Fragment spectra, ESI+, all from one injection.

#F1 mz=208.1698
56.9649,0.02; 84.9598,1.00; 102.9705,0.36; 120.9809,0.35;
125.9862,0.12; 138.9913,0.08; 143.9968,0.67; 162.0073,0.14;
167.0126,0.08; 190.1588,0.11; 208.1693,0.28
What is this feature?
Ion formula probably C13H22NO+. This spectrum alone may not be enough to confirm it. Much of the strong signal is not assigned to this ion. tR 3.8 min.

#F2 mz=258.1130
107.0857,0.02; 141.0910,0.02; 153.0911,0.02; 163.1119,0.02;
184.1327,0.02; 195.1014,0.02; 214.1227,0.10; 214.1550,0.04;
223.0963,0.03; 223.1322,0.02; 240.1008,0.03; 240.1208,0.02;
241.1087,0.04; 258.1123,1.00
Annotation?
Likely formula C15H15NO3 ([M+H]+, ion C15H16NO3+). tR 3.8 min.

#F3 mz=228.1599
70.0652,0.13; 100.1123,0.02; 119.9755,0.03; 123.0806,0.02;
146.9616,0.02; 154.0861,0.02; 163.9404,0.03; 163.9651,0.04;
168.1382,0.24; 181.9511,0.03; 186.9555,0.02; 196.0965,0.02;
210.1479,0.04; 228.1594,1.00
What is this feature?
Likely formula C12H21NO3 ([M+H]+, ion C12H22NO3+). Estimated probability 0.87. tR 3.8 min.
Fragment ions: 70.0652: C4H8N+; 100.1123: C6H14N+; 154.0861: C8H12NO2+; 168.1382: C10H18NO+; 228.1594: precursor

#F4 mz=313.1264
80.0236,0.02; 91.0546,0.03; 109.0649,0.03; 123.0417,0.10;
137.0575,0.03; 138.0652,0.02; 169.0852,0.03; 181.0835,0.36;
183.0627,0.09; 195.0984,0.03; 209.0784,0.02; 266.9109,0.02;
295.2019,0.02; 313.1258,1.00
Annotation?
Ion formula probably C13H22NaO7+. Another ion of the same compound would help confirm this. Estimated probability 0.77. tR 3.9 min.
Fragment ions: 91.0546: C7H7+; 109.0649: C7H9O+; 123.0417: C5H8NaO2+; 137.0575: C6H10NaO2+; 169.0852: C9H13O3+; 181.0835: C8H14NaO3+; 183.0627: C7H12NaO4+; 195.0984: C9H16NaO3+; 209.0784: C9H14NaO4+; 313.1258: precursor

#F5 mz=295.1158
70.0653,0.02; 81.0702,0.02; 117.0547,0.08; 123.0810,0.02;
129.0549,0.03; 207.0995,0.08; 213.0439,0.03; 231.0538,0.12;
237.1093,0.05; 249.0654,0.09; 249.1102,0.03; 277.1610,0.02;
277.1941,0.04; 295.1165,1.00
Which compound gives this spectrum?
Neutral losses: CH2O2 to 249.1102. Small ions: 129.0549 C6H9O3+, 117.0547 C5H9O3+, 81.0702 C6H9+, 70.0653 C4H8N+. No confident formula. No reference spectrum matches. tR 3.9 min.

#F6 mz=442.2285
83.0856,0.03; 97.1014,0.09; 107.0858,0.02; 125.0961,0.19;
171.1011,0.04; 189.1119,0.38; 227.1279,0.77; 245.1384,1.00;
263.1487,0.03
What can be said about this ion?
Tentatively the lipid MGMG 9:1;O2 (C18H32O11, [M+NH4]+). Estimated probability 0.78. tR 3.9 min.
Fragment ions: 97.1014: C7H13+; 171.1011: C9H15O3+; 189.1119: C9H17O4+; 227.1279: C12H19O4+; 245.1384: C12H21O5+

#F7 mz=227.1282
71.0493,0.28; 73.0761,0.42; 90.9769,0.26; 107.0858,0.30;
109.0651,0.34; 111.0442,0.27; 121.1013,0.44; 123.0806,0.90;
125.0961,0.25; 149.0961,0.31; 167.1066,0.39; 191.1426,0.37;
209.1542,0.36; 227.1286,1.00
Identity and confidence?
Likely formula C12H18O4 ([M+H]+, ion C12H19O4+). Estimated probability 0.89. tR 3.9 min.
Fragment ions: 71.0493: C4H7O+; 107.0858: C8H11+; 109.0651: C7H9O+; 111.0442: C6H7O2+; 149.0961: C10H13O+; 167.1066: C10H15O2+; 227.1286: precursor

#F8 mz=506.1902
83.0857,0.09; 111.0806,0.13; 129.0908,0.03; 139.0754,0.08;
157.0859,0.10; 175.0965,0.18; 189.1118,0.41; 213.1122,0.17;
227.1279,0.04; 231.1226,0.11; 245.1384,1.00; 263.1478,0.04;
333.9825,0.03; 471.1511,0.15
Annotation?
Small ions: 157.0859 C8H13O3+, 111.0806 C7H11O+, 83.0857 C6H11+. No confident formula. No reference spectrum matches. tR 3.9 min.

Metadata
Listed for the study as a whole: environmental samples, Synechococcus
MS platform: Q Exactive
Method: positive mode, Q Exactive, MS2 DDA
Material: Synechococcus algae extract only
Study: DOM LCMS Interlab Ring Trial - Lab 2
Accession: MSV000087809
